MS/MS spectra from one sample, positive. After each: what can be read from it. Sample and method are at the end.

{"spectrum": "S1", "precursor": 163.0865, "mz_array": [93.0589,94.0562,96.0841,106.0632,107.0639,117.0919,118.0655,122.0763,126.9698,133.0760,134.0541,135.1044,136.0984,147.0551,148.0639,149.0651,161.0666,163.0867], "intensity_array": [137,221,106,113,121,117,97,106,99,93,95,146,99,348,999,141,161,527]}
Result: Likely formula C9H10N2O ([M+H]+, ion C9H11N2O+). Eluted at 2.5 min.

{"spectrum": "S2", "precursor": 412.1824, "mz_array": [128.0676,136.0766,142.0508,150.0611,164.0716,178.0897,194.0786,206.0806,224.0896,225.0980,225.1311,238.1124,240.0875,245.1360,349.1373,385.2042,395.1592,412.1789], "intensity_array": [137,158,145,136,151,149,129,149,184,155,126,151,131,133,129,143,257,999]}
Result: Tentative composition C17H26N5O7+. This ion alone may not settle the call. Eluted at 2.6 min.
Peak formulas, by exact mass: 136.0766 C8H10NO+; 142.0508 C6H8NO3+; 164.0716 C9H10NO2+; 206.0806 C11H12NO3+; 240.0875 C11H14NO5+ (C6H12N4O2 lost); 412.1789 C17H26N5O7+ precursor

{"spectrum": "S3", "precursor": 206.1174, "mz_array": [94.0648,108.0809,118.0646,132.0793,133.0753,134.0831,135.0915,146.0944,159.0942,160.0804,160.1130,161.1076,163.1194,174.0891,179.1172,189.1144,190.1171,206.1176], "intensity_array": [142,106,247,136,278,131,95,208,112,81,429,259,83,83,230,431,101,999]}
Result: Likely formula C12H15NO2 ([M+H]+, ion C12H16NO2+). Eluted at 2.6 min.

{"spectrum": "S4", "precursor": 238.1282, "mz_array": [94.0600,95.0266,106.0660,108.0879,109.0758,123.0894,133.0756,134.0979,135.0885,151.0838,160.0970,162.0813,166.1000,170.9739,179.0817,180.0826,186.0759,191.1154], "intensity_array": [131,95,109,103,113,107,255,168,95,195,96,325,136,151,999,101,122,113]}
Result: By mass alone: 133.0756 C8H9N2+, 109.0758 C6H9N2+, 106.0660 C7H8N+. No confident formula. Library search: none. Eluted at 2.6 min.

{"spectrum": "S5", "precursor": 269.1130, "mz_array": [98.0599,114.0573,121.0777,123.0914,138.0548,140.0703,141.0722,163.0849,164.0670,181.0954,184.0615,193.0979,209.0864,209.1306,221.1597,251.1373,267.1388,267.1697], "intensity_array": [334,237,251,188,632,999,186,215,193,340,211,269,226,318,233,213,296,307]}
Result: Likely formula C12H16N2O5 ([M+H]+, ion C12H17N2O5+). Eluted at 2.6 min.
Peak formulas, by exact mass: 98.0599 C5H8NO+ (C7H9NO4 lost); 123.0914 C7H11N2+ (C5H6O5 lost); 138.0548 C7H8NO2+ (C5H9NO3 lost); 140.0703 C7H10NO2+ (C5H7NO3 lost); 184.0615 C8H10NO4+ (C4H7NO lost); 193.0979 C10H13N2O2+ (C2H4O3 lost)

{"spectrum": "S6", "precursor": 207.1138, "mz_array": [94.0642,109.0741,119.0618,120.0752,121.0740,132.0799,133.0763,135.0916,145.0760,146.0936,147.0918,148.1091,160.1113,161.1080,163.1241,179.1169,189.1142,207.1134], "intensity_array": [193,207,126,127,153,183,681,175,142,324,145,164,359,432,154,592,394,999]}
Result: Likely formula C11H14N2O2 ([M+H]+, ion C11H15N2O2+). Eluted at 2.6 min.

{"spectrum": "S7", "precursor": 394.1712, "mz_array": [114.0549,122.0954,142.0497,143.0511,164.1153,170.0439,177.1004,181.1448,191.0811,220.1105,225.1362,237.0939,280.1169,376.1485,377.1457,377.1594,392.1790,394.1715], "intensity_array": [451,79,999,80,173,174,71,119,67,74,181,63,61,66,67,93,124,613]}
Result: Likely formula C17H23N5O6 ([M+H]+, ion C17H24N5O6+). Class: Carboxylic acids and derivatives. A better scan would help confirm this. Eluted at 2.6 min.
Peak formulas, by exact mass: 114.0549 C5H8NO2+; 122.0954 C8H12N+; 142.0497 C6H8NO3+; 170.0439 C7H8NO4+; 181.1448 C9H17N4+; 191.0811 C10H11N2O2+; 225.1362 C12H19NO3+•; 377.1457 C17H21N4O6+ (NH3 lost); 394.1715 C17H24N5O6+ precursor

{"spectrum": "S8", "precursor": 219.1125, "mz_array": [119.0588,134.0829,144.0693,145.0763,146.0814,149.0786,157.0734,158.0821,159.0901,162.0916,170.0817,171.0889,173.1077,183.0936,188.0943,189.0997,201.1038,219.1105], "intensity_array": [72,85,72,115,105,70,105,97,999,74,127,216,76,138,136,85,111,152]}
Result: Tentative composition C12H15N2O2+. The call may need more than this one scan. Eluted at 2.7 min.

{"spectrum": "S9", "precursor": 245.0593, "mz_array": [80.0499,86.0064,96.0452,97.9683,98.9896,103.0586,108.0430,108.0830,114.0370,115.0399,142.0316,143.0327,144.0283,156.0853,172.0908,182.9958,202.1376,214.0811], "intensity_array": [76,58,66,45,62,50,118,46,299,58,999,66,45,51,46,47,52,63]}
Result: Likely formula C9H12N2O4S ([M+H]+, ion C9H13N2O4S+). Eluted at 2.7 min.
Peak formulas, by exact mass: 80.0499 C5H6N+ (C4H7NO4S lost); 86.0064 C3H4NS+ (C6H9NO4 lost); 96.0452 C5H6NO+ (C4H7NO3S lost); 97.9683 C3NOS+ (C6H13NO3 lost); 98.9896 C4H3OS+ (C5H10N2O3 lost); 103.0586 C5H11S+ (C4H2N2O4 lost); 114.0370 C5H8NS+ (C4H5NO4 lost); 142.0316 C6H8NOS+ (C3H5NO3 lost); 144.0283 C5H6NO4+ (C4H7NS lost)

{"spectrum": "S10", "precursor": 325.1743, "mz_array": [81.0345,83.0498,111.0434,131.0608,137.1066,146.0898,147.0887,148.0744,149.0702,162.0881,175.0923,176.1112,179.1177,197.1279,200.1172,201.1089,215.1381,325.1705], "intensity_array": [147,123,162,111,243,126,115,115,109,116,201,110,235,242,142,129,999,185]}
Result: Losses from the precursor: C6H10O4 to 179.1177. By mass alone: 83.0498 C5H7O+, 81.0345 C5H5O+. No confident formula. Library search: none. Eluted at 2.7 min.

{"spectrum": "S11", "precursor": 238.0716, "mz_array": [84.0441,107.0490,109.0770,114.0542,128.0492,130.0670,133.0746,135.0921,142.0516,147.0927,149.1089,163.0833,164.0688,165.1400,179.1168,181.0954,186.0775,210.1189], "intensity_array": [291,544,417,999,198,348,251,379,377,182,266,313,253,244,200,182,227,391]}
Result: Tentative composition C11H12NO5+. The call may need more than this one scan. Much of the strong signal is not assigned to this ion. Eluted at 2.7 min.

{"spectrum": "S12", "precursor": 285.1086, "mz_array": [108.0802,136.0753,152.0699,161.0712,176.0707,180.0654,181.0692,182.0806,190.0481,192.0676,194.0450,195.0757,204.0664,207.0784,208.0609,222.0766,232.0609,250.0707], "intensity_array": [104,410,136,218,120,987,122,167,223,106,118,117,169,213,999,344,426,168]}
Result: Losses from the precursor: H2O + NH3 to 250.0707, C3H9NO2 to 194.0450. Candidate ion formulas, none certain: C12H17N2O6+ 0.60. If right, neutral C12H16N2O6, [M+H]+. Assuming C12H17N2O6+: peaks explained: 250.0707 C12H12NO5+, 232.0609 C12H10NO4+, 222.0766 C11H12NO4+, 208.0609 C10H10NO4+, 204.0664 C11H10NO3+, 195.0757 C9H11N2O3+, 194.0450 C9H8NO4+, 182.0806 C9H12NO3+, 180.0654 C9H10NO3+, 176.0707 C10H10NO2+, 161.0712 C9H9N2O+, 152.0699 C8H10NO2+, 136.0753 C8H10NO+, 108.0802 C7H10N+. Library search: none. Eluted at 2.8 min.

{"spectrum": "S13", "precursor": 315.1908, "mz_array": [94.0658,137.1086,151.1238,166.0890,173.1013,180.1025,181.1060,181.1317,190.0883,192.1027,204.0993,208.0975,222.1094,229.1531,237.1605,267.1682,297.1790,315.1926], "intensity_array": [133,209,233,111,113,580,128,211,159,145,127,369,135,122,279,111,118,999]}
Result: Tentative composition C15H27N2O5+. A better scan would help confirm this. Eluted at 2.8 min.

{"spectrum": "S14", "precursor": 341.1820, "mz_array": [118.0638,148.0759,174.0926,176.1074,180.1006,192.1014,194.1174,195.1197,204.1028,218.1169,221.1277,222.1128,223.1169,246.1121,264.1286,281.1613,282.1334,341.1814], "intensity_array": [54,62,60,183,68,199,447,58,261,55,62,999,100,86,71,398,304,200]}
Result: Losses from the precursor: C2H4O2 to 281.1613. Candidate ion formulas, none certain: C15H25N4O5+ 0.58. If right, neutral C15H24N4O5, [M+H]+. Assuming C15H25N4O5+: main product ions: 282.1334 C14H20NO5+, 281.1613 C13H21N4O3+, 246.1121 C14H16NO3+, 222.1128 C12H16NO3+, 221.1277 C12H17N2O2+, 218.1169 C13H16NO2+, 204.1028 C12H14NO2+, 194.1174 C11H16NO2+, 192.1014 C11H14NO2+, 176.1074 C11H14NO+, 148.0759 C9H10NO+, 118.0638 C8H8N+. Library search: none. Eluted at 2.9 min.

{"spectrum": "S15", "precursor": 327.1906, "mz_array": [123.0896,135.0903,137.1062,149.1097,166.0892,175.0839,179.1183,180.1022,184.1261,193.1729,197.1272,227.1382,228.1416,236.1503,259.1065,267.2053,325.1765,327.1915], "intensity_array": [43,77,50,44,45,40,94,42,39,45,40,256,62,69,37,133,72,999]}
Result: Candidate ion formulas, none certain: C16H27N2O5+ 0.19. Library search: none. Eluted at 2.9 min.

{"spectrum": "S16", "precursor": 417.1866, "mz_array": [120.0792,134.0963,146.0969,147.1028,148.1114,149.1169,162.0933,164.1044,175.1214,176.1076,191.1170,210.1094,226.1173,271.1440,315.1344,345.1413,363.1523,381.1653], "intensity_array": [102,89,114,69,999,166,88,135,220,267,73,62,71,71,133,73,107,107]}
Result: Losses from the precursor: 2 H2O to 381.1653. By mass alone: 146.0969 C10H12N+, 134.0963 C9H12N+. Candidate ion formulas, none certain: C18H29N2O9+ 0.17. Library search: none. Eluted at 2.9 min.

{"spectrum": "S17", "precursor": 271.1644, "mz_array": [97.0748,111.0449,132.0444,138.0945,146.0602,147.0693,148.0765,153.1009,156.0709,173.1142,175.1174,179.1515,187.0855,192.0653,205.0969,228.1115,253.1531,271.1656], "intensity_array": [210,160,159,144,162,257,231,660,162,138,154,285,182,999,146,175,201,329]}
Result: Losses from the precursor: H2O to 253.1531. By mass alone: 111.0449 C6H7O2+. No confident formula. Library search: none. Eluted at 2.9 min.

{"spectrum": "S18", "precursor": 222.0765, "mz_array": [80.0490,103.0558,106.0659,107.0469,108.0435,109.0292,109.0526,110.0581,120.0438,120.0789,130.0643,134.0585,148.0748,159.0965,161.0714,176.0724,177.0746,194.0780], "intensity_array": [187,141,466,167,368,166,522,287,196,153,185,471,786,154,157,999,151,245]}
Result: Likely formula C11H11NO4 ([M+H]+, ion C11H12NO4+). Eluted at 3.0 min.

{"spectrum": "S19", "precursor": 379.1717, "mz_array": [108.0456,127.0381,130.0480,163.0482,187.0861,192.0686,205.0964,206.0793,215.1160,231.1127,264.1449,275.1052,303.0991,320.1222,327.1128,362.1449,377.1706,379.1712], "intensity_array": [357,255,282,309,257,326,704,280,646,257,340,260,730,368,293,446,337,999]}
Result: Losses from the precursor: NH3 to 362.1449. By mass alone: 108.0456 C6H6NO+. No confident formula. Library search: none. Eluted at 3.0 min.

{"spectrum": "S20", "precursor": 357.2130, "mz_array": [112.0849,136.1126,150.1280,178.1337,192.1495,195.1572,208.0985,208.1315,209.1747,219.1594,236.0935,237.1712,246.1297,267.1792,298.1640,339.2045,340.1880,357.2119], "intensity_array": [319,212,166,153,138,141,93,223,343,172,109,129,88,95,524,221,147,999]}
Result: Losses from the precursor: NH3 to 340.1880. By mass alone: 150.1280 C10H16N+, 136.1126 C9H14N+. No confident formula. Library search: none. Eluted at 3.1 min.

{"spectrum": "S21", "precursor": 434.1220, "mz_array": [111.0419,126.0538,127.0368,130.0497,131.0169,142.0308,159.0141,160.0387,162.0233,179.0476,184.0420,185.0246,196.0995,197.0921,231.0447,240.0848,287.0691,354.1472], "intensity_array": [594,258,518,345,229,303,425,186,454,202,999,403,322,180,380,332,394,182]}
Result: Losses from the precursor: C8H13NO5 to 231.0447. By mass alone: 130.0497 C5H8NO3+. Candidate ion formulas, none certain: C16H24N3O9S+ 0.14. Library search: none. Eluted at 3.2 min.

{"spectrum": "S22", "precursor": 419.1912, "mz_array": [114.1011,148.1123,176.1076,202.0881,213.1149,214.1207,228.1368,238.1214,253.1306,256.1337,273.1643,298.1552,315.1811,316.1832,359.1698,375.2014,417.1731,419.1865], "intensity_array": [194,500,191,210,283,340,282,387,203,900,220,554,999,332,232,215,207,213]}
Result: Losses from the precursor: CO2 to 375.2014, C2H4O2 to 359.1698. Candidate ion formulas, none certain: C21H25F2N4O3+ 0.74. If right, neutral C21H24F2N4O3, [M+H]+. Assuming C21H25F2N4O3+: fragment formulas: 375.2014 C20H25F2N4O+, 359.1698 C19H21F2N4O+, 253.1306 C11H17N4O3+, 238.1214 C16H16NO+, 202.0881 C9H13FNO3+. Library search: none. Eluted at 3.2 min.

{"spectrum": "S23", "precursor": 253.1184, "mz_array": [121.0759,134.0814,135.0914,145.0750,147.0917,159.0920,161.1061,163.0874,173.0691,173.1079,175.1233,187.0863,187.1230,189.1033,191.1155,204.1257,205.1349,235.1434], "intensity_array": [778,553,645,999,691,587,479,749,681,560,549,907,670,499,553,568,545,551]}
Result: Tentative composition C12H17N2O4+. Eluted at 3.2 min.
Peak formulas, by exact mass: 121.0759 C7H9N2+ (C5H8O4 lost); 134.0814 C5H12NO3+ (C7H5NO lost); 135.0914 C8H11N2+ (C4H6O4 lost); 145.0750 C9H9N2+ (C3H8O4 lost); 147.0917 C9H11N2+ (C3H6O4 lost); 159.0920 C10H11N2+ (C2H6O4 lost); 161.1061 C10H13N2+ (C2H4O4 lost); 163.0874 C9H11N2O+ (C3H6O3 lost); 173.1079 C11H13N2+ (CH4O4 lost); 175.1233 C11H15N2+ (CH2O4 lost); 187.0863 C11H11N2O+ (CH6O3 lost); 189.1033 C11H13N2O+ (CH2O2 + H2O lost)

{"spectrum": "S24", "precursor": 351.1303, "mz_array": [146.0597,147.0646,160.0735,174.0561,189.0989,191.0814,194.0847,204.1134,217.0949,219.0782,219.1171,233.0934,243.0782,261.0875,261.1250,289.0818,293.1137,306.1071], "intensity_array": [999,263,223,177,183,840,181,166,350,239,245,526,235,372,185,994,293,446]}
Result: Losses from the precursor: CH3NO to 306.1071. Candidate ion formulas, none certain: C15H19N4O6+ 0.26. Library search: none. Eluted at 3.2 min.

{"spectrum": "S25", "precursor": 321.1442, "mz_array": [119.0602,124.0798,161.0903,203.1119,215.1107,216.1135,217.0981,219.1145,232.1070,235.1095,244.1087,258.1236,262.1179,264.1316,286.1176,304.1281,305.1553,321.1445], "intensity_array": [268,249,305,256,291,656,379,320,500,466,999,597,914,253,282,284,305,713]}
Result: Tentative composition C16H21N2O5+. A better scan would help confirm this. Eluted at 3.3 min.

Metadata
Sample origin: Solanum tuberosum
Acquired on: maXis Impact
Study design: Metabolites of potato tubers were profiled by C18 LC-MS/MS in positive mode. Six potato types with white, red or purple flesh were compared after six processing methods (raw, baked, fried, chipped, microwaved, steamed), with three replicates each.
Treatment: Chips
Method: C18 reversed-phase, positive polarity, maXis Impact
Flesh color: Red
Material: potato tuber
Strain: All Red
Study: Potato Metabolites - C18-LC-MS/MS - Positive Polarity
